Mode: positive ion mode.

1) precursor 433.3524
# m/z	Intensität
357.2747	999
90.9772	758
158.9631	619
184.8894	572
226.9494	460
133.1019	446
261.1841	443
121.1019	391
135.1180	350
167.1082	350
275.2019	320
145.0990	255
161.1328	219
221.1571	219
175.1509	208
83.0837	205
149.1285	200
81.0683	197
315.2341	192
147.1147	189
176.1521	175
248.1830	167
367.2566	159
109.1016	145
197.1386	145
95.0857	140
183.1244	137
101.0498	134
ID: Low-mass fragments fit 161.1328 C12H17+, 149.1285 C6H17N2O2+, 133.1019 C10H13+, 121.1019 C9H13+, 109.1016 C8H13+, 95.0857 C7H11+. RT = 6.7 min

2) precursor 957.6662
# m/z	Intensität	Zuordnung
355.2635	999	C24H35O2+
356.2673	266
373.2735	156	C24H37O3+
443.3161	94	C28H43O4+
357.2700	40
337.2540	36
374.2782	35
ID: Likely formula C28H46O6 ([2M+H]+, ion C56H93O12+). This ion alone may not settle the call. (p = 0.87). RT = 6.4 min

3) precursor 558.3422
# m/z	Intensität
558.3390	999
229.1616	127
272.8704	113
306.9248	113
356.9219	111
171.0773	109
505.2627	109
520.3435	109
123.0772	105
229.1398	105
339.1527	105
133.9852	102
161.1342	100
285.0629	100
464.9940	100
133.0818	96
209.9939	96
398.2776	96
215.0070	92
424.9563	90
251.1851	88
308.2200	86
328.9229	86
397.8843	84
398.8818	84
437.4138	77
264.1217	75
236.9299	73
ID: Tentative composition C30H49NNaO7+. This ion alone may not settle the call. RT = 5.4 min

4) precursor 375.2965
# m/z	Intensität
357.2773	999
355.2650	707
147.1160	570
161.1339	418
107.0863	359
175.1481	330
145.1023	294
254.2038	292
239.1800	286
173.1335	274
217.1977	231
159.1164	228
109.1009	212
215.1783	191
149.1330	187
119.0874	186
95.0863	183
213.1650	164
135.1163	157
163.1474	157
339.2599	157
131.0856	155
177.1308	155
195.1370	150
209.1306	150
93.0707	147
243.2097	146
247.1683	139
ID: Low-mass fragments fit 163.1474 C12H19+, 159.1164 C12H15+, 149.1330 C11H17+, 147.1160 C11H15+, 135.1163 C10H15+, 131.0856 C10H11+, 109.1009 C8H13+, 107.0863 C8H11+, 95.0863 C7H11+, 93.0707 C7H9+. RT = 5.9 min

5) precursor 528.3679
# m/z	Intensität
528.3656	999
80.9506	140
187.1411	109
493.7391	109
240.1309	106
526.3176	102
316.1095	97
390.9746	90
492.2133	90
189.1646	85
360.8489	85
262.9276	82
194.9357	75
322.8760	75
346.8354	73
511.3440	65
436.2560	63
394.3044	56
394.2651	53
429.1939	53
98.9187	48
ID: Ion formula C30H51NNaO5+; adduct and structure open. A better scan would help confirm this. RT = 6.2 min

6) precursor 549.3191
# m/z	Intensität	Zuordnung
413.2659	999	C24H38NaO4+
414.2647	329
419.2528	329
549.3158	309	C32H46NaO6+ (precursor)
355.2640	240	C24H35O2+
547.3810	154
420.2676	114	C28H36O3+•
432.2818	112
183.1469	80
128.9563	74
213.0746	71	C10H13O5+
448.1454	70
415.2747	68
152.0926	67
479.2644	66
414.3520	63
158.9622	60
159.0449	60	C10H7O2+
484.2489	60
140.0650	58
264.2613	58
428.1943	58
431.2820	58
210.1381	57
247.1722	54
266.1829	52
241.1952	51	C18H25+
207.9792	50
ID: Tentative composition C32H46NaO6+. A better scan would help confirm this. (p = 0.77). RT = 6.5 min

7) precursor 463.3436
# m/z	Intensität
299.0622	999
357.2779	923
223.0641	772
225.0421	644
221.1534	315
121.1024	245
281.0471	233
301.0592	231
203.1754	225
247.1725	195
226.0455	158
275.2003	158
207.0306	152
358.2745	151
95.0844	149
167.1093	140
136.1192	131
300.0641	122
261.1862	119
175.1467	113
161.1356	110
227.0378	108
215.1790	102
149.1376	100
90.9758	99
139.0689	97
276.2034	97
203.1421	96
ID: Tentative composition C28H47O5+. This ion alone may not settle the call. Much of the strong signal is not assigned to this ion. RT = 6.8 min

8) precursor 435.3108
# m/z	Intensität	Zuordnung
357.2801	999	C24H37O2+ (C2H6O3 lost)
149.1337	448
247.1696	394	C16H23O2+
135.1188	273
275.1999	244	C18H27O2+
358.2841	244
161.1307	239
95.0860	236	C7H11+
221.1551	221
121.1006	205	C9H13+
109.1013	200	C8H13+
147.1170	191	C11H15+
215.1790	190	C16H23+
211.1484	168	C16H19+
133.1012	163	C10H13+
163.1481	146	C12H19+
261.1876	139
201.1665	132
321.2625	128	C17H37O5+
339.2652	127
203.1770	124
83.0864	114	C6H11+
217.1954	114	C16H25+
229.1954	112	C17H25+
340.2711	111
149.0972	97
150.1347	94
189.1658	92
ID: [M+H]+ of C26H42O5; a weak lead is CC(=O)OC1CCC2(C)C(CCC3C2CC(O)C2(C)C(C(C)CCC(=O)O)CCC32)C1 or something close to it. (p = 0.50). RT = 6.6 min.
Possible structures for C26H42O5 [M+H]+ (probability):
  CC(=O)OC1CCC2(C)C(CCC3C2CC(O)C2(C)C(C(C)CCC(=O)O)CCC32)C1 0.09
  CC(=O)OC1CC2CC(O)CCC2(C)C2CCC3(C)C(C(C)CCC(=O)O)CCC3C12 0.05
  none of these 0.86

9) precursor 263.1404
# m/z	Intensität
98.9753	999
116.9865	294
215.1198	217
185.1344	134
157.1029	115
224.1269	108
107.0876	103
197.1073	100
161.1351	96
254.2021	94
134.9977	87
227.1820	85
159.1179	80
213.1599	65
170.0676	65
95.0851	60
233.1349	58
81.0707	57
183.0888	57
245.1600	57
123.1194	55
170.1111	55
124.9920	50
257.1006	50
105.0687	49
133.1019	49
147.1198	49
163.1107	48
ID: Low-mass fragments fit 95.0851 C7H11+, 81.0707 C6H9+. RT = 5.8 min

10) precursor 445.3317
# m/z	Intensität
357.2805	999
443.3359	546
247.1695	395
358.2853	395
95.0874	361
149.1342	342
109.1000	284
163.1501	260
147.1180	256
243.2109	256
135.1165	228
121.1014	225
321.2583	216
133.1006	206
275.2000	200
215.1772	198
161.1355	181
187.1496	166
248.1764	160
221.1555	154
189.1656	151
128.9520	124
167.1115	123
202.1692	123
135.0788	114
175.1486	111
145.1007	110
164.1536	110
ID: Ion formula C28H45O4+; adduct and structure open. RT = 6.8 min

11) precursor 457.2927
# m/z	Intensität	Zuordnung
397.2714	999	C24H38NaO3+ (C2H4O2 lost)
457.2924	655	C26H42NaO5+ (precursor)
398.2747	267
399.2790	40
ID: Tentative composition C26H42NaO5+. (p = 0.77). RT = 6.6 min.
Possible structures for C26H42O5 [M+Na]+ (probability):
  CC(=O)OC1CCC2(C)C3CCC4(C)C(CCC4(O)C(C)OC(C)=O)C3CCC2(C)C1 0.16
  CC(=O)OC1CC2CC(O)CCC2(C)C2CCC3(C)C(C(C)CCC(=O)O)CCC3C12 0.06
  CC(=O)OC1CC2C3(C)CCC(OC(C)=O)C(C)(C)C3CCC2(C)C2(C)CCC(O)C12 0.04
  CC(=O)OC1CC2C(CCC3CC(O)CCC32C)C2CCC(C(C)CCC(=O)O)C12C 0.03
  none of these 0.71

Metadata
Organism: Catabacter hongkongensis
Mass spectrometer: maXis
Time: 72 h anaerobic incubation
Strain: Catabacter hongkongensis AB8_9
Medium: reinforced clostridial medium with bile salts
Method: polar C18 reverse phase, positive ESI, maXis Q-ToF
Extract: methanol
Material: bacterial culture
Title: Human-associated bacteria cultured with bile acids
